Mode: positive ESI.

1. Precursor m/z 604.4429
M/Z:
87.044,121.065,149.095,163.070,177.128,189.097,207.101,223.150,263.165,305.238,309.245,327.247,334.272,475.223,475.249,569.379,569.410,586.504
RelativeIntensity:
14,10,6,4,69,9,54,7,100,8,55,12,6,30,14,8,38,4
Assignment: Ion formula probably C32H62NO9+. This scan alone may not settle the call. RT = 473 s.
Fragment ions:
  m/z 309.245 C22H31N+•
  m/z 263.165 C16H23O3+
  m/z 207.101 C12H15O3+
  m/z 177.128 C12H17O+
  m/z 149.095 C10H13O+
  m/z 121.065 C8H9O+
  m/z 87.044 C4H7O2+

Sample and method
Source given for the study: unidentified soil organisms
Instrument: TripleTOF 5600
Method: positive mode, TripleTOF 5600
Material: soil
Study: Nitrogen deposition soil samples
